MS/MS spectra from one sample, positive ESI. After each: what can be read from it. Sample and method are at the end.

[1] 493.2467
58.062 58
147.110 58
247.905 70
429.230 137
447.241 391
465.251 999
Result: Ranked ion formulas (unconfirmed): C32H33N2O3+ (73% of fragment height). Precursor loses CO to 465.251, CH2O2 to 447.241, CH2O2 + H2O to 429.230. Observed at 282 s.

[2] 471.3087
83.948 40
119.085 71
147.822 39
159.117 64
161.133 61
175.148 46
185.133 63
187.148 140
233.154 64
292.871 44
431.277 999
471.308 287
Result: Tentative composition C27H44NaO5+. (p = 0.61). Observed at 282 s.
Assigned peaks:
- 119.085 C9H11+
- 159.117 C12H15+
- 161.133 C12H17+
- 175.148 C13H19+
- 185.133 C14H17+
- 187.148 C14H19+
- 233.154 C15H21O2+
- 471.308 precursor
Structure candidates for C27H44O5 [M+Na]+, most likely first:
- 0.06 C=CCC1C(O)C2C(CC(O)C3(C)C(C(C)CCC(=O)O)CCC23)C2(C)CCC(O)CC12
- 0.05 C=CCOC(=O)CCC(C)C1CCC2C3C(O)CC4CC(O)CCC4(C)C3CC(O)C12C
- 0.89 something else

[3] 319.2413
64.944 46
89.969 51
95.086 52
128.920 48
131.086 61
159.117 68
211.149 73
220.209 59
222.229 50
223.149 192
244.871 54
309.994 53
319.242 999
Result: Tentative composition C24H31+. A better scan would help confirm this. Observed at 282 s.

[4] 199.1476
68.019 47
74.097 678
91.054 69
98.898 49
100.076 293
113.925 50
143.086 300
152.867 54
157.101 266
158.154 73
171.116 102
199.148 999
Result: Tentative composition C15H19+. May be an in-source fragment. Observed at 283 s.

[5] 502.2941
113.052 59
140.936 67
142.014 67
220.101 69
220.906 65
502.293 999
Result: Composition C27H45NNaO4S+; not identified further. Another ion of the same compound would help confirm this. Observed at 284 s.

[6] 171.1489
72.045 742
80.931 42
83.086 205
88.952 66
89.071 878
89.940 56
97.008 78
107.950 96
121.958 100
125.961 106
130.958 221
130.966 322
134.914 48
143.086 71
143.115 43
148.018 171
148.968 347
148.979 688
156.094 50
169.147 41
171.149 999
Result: Likely formula C9H18N2O ([M+H]+, ion C9H19N2O+). Observed at 285 s.

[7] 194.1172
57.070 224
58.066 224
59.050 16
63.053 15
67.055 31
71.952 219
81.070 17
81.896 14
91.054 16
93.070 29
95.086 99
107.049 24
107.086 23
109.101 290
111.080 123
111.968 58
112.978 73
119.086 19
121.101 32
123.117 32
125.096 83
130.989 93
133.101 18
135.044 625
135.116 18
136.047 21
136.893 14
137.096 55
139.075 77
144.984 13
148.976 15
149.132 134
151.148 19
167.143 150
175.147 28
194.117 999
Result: Likely formula C11H16NO2 ([M]+, ion C11H16NO2+). (p = 0.81). Observed at 287 s.
Assigned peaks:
- 57.070 C4H9+ (loss of C7H7NO2)
- 58.066 C3H8N+ (loss of C8H8O2)
- 67.055 C5H7+ (loss of C6H9NO2)
- 93.070 C7H9+ (loss of C4H7NO2)
- 95.086 C7H11+ (loss of C4H5NO2)
- 109.101 C8H13+ (loss of C3H3NO2)
- 111.080 C7H11O+ (loss of C4H5NO)
- 121.101 C9H13+ (loss of C2H3NO2)
- 123.117 C9H15+ (loss of C2HNO2)
- 125.096 C8H13O+ (loss of C3H3NO)
- 135.044 C8H7O2+ (loss of C3H9N)
- 137.096 C9H13O+ (loss of C2H3NO)
- 139.075 C8H11O2+ (loss of C3H5N)
- 194.117 precursor
Structure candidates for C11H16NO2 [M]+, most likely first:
- 0.46 (4-carboxyphenyl)methyl-trimethylazanium, C[N+](C)(C)Cc1ccc(C(=O)O)cc1
- 0.54 something else

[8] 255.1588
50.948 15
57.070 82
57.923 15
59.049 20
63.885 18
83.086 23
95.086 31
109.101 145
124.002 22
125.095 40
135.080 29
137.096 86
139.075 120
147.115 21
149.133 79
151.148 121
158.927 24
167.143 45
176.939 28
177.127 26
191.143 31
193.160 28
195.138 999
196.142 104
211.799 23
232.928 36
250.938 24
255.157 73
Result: Likely formula C14H22O4 ([M+H]+, ion C14H23O4+). (p = 0.89). Observed at 288 s.
Assigned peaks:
- 57.070 C4H9+ (loss of C10H14O4)
- 109.101 C8H13+ (loss of C6H10O4)
- 125.095 C8H13O+ (loss of C6H10O3)
- 137.096 C9H13O+ (loss of C5H10O3)
- 139.075 C8H11O2+ (loss of C6H12O2)
- 149.133 C11H17+ (loss of C3H6O4)
- 151.148 C11H19+ (loss of C3H4O4)
- 167.143 C11H19O+ (loss of C3H4O3)
- 195.138 C12H19O2+ (loss of C2H4O2)
- 255.157 precursor

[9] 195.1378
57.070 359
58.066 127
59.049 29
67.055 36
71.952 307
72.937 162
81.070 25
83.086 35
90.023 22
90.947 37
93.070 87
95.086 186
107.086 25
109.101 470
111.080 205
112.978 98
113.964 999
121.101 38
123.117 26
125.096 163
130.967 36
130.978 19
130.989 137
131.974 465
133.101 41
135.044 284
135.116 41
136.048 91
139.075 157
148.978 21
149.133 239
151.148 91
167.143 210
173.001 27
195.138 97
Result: Likely formula C12H18O2 ([M+H]+, ion C12H19O2+). Observed at 288 s.

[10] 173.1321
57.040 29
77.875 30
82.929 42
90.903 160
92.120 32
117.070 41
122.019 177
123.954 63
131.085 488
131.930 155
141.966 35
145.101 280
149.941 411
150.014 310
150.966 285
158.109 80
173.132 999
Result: Composition C13H17+; not identified further. A better scan would help confirm this. Observed at 296 s.

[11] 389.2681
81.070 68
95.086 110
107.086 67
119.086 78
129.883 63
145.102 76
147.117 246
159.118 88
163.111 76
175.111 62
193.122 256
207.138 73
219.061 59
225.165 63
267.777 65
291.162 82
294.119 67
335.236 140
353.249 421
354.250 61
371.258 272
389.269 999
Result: Composition C24H37O4+; not identified further. Likely class: Steroids and steroid derivatives. (p = 1.00). Observed at 297 s.
Assigned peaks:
- 81.070 C6H9+
- 95.086 C7H11+
- 107.086 C8H11+
- 119.086 C9H11+
- 145.102 C11H13+
- 147.117 C11H15+
- 159.118 C12H15+
- 163.111 C11H15O+
- 175.111 C12H15O+
- 193.122 C12H17O2+ (loss of C12H20O2)
- 207.138 C13H19O2+ (loss of C11H18O2)
- 335.236 C24H31O+ (loss of 3 H2O)
- 371.258 C24H35O3+ (loss of H2O)
- 389.269 precursor
Structure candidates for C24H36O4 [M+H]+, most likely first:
- 0.18 3beta-Hydroxy-11-oxo-5beta-chol-8-en-24-oic Acid, CC(CCC(=O)O)C1CCC2C3=C(C(=O)CC21C)C1(C)CCC(O)CC1CC3
- 0.09 3beta-Hydroxy-7-oxochol-5-en-24-oic Acid, CC(CCC(=O)O)C1CCC2C3C(=O)C=C4CC(O)CCC4(C)C3CCC12C
- 0.04 3,6-Diketocholanic acid, CC(CCC(=O)O)C1CCC2C3CC(=O)C4CC(=O)CCC4(C)C3CCC12C
- 0.69 something else

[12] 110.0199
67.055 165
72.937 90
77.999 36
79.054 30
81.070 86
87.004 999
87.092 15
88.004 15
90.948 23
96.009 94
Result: Reads as magnesium adduct ion (MgC2H4N3O+). A better scan would help confirm this. (p = 0.90). Observed at 301 s.

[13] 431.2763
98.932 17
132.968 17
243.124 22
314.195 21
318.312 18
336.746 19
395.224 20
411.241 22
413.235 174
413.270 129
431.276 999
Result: Tentative composition C24H40NaO5+. A better scan would help confirm this. Observed at 309 s.

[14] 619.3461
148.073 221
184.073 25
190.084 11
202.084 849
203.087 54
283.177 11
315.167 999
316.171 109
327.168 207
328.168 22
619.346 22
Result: [M+Na]+ of C33H48N4O6, probably Stercobilinogen, CCC1C(=O)NC(Cc2[nH]c(Cc3[nH]c(CC4NC(=O)C(C)C4CC)c(C)c3CCC(=O)O)c(CCC(=O)O)c2C)C1C. (p = 0.77). Observed at 310 s.
Assigned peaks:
- 148.073 C7H11NNaO+
- 202.084 C10H13NNaO2+
- 619.346 precursor
Structure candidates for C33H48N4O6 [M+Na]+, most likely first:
- 0.77 Stercobilinogen, CCC1C(=O)NC(Cc2[nH]c(Cc3[nH]c(CC4NC(=O)C(C)C4CC)c(C)c3CCC(=O)O)c(CCC(=O)O)c2C)C1C
- 0.23 something else

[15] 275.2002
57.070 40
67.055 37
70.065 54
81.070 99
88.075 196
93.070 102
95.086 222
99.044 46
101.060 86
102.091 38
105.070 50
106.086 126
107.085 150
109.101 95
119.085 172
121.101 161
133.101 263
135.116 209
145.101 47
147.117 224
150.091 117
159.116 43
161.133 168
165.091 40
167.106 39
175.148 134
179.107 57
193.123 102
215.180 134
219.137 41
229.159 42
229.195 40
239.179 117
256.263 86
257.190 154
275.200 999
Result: Precursor loses H2O to 257.190, 2 H2O to 239.179, C2H6O to 229.159, C2H4O2 to 215.180. Low-mass fragments fit 165.091 C10H13O2+, 161.133 C12H17+, 159.116 C12H15+, 147.117 C11H15+, 145.101 C11H13+, 135.116 C10H15+, 133.101 C10H13+, 121.101 C9H13+, 119.085 C9H11+, 109.101 C8H13+, 107.085 C8H11+, 105.070 C8H9+, 101.060 C5H9O2+, 99.044 C5H7O2+, 95.086 C7H11+, 93.070 C7H9+, 81.070 C6H9+, 70.065 C4H8N+, 67.055 C5H7+, 57.070 C4H9+. Commonly read as 70.065 (proline immonium), though other structures fit. Observed at 310 s.

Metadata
Sample origin: Rattus
Acquired on: Q Exactive
Preparation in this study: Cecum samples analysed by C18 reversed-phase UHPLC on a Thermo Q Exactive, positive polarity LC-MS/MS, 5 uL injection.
Material: cecum
Method: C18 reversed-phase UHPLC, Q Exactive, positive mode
Dataset: SEED - Rat Cecum
Keywords: SEED, CMI, rat, cecum
